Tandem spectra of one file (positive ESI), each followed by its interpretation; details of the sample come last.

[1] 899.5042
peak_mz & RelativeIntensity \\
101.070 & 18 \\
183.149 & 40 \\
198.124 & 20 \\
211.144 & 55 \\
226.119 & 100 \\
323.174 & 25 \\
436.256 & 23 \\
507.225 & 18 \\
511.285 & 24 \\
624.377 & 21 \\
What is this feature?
No confident match or formula. RT = 298 s

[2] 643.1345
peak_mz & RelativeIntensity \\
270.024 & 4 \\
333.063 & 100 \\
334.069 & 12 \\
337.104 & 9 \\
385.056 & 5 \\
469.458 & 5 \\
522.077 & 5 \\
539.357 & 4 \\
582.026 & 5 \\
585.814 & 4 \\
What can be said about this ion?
Best ion formula, uncertain: C24H28N8NaO8S2+. This scan alone may not settle the call. RT = 233 s

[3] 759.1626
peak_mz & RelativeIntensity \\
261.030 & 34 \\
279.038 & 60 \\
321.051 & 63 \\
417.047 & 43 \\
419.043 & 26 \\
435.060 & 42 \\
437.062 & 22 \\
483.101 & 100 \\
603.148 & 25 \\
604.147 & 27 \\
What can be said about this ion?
Losses from the precursor: C12H20O10 to 435.060. RT = 40 s

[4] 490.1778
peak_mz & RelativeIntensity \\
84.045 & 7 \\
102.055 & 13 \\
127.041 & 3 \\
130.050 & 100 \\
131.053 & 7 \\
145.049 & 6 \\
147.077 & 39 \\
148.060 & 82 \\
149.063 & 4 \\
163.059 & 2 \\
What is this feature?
Probably not a sample metabolite as such: magnesium adduct ion, MgC17H30N4O11+. RT = 20 s

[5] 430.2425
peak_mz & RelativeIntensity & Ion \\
99.046 & 6 &  \\
115.037 & 15 &  \\
123.116 & 8 & C9H15+ \\
159.065 & 29 & C7H11O4+ \\
216.123 & 100 & C10H18NO4+ \\
217.131 & 13 &  \\
240.878 & 5 &  \\
327.909 & 5 &  \\
328.960 & 5 &  \\
430.241 & 15 & C21H36NO8+ (precursor) \\
Which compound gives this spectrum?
Best ion formula, uncertain: C21H36NO8+. This scan alone may not settle the call. RT = 204 s

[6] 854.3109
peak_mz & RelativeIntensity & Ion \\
126.053 & 6 &  \\
138.056 & 15 &  \\
168.065 & 15 & C8H10NO3+ \\
186.077 & 18 &  \\
204.087 & 79 & C8H14NO5+ \\
205.092 & 8 &  \\
365.107 & 5 & C14H21O11+ \\
366.139 & 26 & C14H24NO10+ \\
511.164 & 100 & C20H31O15+ \\
512.173 & 23 & C20H32O15+• \\
What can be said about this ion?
[M+H]+ of C32H55NO25; probably Glycan LNFP I, CC(=O)NC1C(OC2C(O)C(CO)OC(OC3C(CO)OC(O)C(O)C3O)C2O)OC(CO)C(O)C1OC1OC(CO)C(O)C(O)C1OC1OC(C)C(O)C(O)C1O or a near isomer. Class: Organooxygen compounds. This scan alone may not settle the call. RT = 33 s.
Possible structures for C32H55NO25 [M+H]+ (probability): CC(=O)NC1C(OC2C(CO)OC(OC3C(CO)OC(O)C(O)C3O)C(O)C2O)OC(CO)C(OC2OC(CO)C(O)C(O)C2O)C1OC1OC(C)C(O)C(O)C1O (4%) | Glycan LNFP III, CC(=O)NC1C(OC2C(O)C(CO)OC(OC3C(CO)OC(O)C(O)C3O)C2O)OC(CO)C(OC2OC(CO)C(O)C(O)C2O)C1OC1OC(C)C(O)C(O)C1O (4%) | Glycan LNFP I, CC(=O)NC1C(OC2C(O)C(CO)OC(OC3C(CO)OC(O)C(O)C3O)C2O)OC(CO)C(O)C1OC1OC(CO)C(O)C(O)C1OC1OC(C)C(O)C(O)C1O (4%) | Lacto-N-fucopentaose-2, CC(=O)NC1C(OC2C(O)C(CO)OC(OC(C(O)CO)C(O)C(O)C=O)C2O)OC(CO)C(OC2OC(C)C(O)C(O)C2O)C1OC1OC(CO)C(O)C(O)C1O (4%) | CC(=O)NC1C(OC2C(O)C(CO)OC(OC3C(CO)OC(O)C(O)C3O)C2O)OC(CO)C(OC2OC(C)C(O)C(O)C2O)C1OC1OC(CO)C(O)C(O)C1O (3%) | other (81%)

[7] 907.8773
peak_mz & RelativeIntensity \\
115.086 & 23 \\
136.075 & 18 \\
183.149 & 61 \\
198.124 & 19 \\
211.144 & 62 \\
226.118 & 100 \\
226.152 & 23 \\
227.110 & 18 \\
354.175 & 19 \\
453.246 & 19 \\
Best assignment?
Fragments with one fitting formula: 115.086 C5H11N2O+. RT = 302 s

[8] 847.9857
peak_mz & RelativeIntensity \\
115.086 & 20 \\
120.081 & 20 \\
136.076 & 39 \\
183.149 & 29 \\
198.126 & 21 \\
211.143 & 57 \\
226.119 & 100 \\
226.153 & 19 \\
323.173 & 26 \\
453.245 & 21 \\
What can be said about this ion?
Fragments with one fitting formula: 136.076 C8H10NO+, 120.081 C8H10N+, 115.086 C5H11N2O+. RT = 305 s

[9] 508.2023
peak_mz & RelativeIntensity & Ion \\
120.081 & 100 & C8H10N+ \\
121.084 & 10 &  \\
127.040 & 3 &  \\
131.049 & 5 & C9H7O+ \\
145.051 & 3 &  \\
149.060 & 6 & C9H9O2+ \\
163.055 & 2 &  \\
166.086 & 58 & C9H12NO2+ \\
167.090 & 6 &  \\
365.105 & 6 &  \\
Best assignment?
Best ion formula, uncertain: C21H34NO13+. Another ion of the same compound would help confirm this. RT = 28 s

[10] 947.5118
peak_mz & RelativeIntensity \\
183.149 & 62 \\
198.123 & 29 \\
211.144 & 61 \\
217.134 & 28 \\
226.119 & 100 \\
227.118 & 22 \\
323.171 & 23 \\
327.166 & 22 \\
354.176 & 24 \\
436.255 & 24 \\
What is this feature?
No confident match or formula. RT = 302 s

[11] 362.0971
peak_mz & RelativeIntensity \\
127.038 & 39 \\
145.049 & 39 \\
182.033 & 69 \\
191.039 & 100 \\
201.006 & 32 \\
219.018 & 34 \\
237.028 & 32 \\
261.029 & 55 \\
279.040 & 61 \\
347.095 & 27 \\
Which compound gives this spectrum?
Losses from the precursor: C6H12O6 to 182.033. RT = 21 s

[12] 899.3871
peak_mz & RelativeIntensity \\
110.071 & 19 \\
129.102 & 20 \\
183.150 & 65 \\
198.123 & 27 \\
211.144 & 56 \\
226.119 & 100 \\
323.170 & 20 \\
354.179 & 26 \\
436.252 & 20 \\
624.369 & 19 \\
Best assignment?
Fragments with one fitting formula: 110.071 C5H8N3+. RT = 300 s

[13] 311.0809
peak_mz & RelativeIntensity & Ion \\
92.050 & 9 & C6H6N+ (*c1ccc(N)cc1) \\
108.044 & 39 & C6H6NO+ \\
154.061 & 14 & C6H8N3O2+ (*Nc1cc(OC)nc(OC)n1) \\
156.011 & 27 & C6H6NO2S+ (*S(=O)(=O)c1ccc(N)cc1) \\
156.077 & 100 & C6H10N3O2+ (*Nc1cc(OC)nc(OC)n1) \\
157.079 & 8 &  \\
173.058 & 14 & C9H7N3O+• \\
218.023 & 9 & C6H8N3O4S+ (*S(=O)(=O)Nc1cc(OC)nc(OC)n1) \\
245.104 & 12 & C12H13N4O2+ (H2O2S lost) \\
311.081 & 12 & C12H15N4O4S+ (precursor) \\
Best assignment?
[M+H]+ of C12H14N4O4S, probably Sulfadimethoxine, COc1cc(NS(=O)(=O)c2ccc(N)cc2)nc(OC)n1. Class: Benzene and substituted derivatives. RT = 231 s.
Possible structures for C12H14N4O4S [M+H]+ (probability): Sulfadimethoxine, COc1cc(NS(=O)(=O)c2ccc(N)cc2)nc(OC)n1 (78%) | sulphamoprine, COc1cc(OC)nc(NS(=O)(=O)c2ccc(N)cc2)n1 (9%) | Sulfadoxine, COc1ncnc(NS(=O)(=O)c2ccc(N)cc2)c1OC (5%) | other (8%)

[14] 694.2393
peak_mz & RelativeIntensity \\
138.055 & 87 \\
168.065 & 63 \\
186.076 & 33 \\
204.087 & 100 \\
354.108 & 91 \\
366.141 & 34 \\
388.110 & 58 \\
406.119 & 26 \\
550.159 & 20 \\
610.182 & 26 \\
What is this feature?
Fragments with one fitting formula: 138.055 C7H8NO2+. RT = 12 s

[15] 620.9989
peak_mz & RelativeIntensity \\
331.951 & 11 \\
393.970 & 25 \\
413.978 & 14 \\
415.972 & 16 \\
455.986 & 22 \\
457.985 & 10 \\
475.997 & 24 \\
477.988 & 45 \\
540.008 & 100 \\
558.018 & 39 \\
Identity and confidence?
Likely inorganic or metal-containing ion. RT = 186 s

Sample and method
Organism: Homo sapiens
MS platform: maXis
Study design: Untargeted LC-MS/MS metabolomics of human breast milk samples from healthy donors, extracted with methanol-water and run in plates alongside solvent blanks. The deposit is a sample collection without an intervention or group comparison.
Clinical group: healthy
Method: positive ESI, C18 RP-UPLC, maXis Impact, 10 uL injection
Material: breast milk
Extract: methanol-water (4:1)
Tags: breast milk, GNPS, SEED CMI
